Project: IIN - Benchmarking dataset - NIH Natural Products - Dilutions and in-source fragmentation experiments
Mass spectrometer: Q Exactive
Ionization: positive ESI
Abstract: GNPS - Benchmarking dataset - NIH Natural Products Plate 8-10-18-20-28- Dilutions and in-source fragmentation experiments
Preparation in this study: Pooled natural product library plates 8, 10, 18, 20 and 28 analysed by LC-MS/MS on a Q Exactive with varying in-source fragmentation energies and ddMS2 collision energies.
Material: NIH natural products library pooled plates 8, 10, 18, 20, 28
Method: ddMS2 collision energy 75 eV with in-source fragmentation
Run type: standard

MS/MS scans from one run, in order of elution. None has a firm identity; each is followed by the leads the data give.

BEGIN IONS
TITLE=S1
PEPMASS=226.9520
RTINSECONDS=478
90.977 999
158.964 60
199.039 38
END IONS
Likely inorganic or metal-containing ion. Confidence 0.65.

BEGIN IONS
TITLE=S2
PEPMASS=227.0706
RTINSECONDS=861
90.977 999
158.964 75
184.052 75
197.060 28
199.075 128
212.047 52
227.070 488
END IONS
Ion formula probably C14H11O3+. This spectrum alone may not be enough to confirm it. Much of the strong signal is not assigned to this ion.

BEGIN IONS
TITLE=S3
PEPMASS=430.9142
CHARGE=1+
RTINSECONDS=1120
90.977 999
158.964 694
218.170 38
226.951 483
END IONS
Reads as salt cluster ion (C6H6O12Na7+). Confidence 0.84.

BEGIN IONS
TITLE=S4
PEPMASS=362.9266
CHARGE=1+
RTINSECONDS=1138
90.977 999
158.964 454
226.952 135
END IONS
Reads as salt cluster ion (C5H5O10Na6+). Confidence 0.94.

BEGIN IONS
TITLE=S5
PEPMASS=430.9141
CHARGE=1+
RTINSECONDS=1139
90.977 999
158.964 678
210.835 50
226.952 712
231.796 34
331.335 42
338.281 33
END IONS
Reads as salt cluster ion (C6H6O12Na7+). Confidence 0.84.

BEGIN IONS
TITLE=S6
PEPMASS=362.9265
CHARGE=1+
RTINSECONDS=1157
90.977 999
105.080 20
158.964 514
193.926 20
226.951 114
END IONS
Reads as salt cluster ion (C5H5O10Na6+). Confidence 0.94.
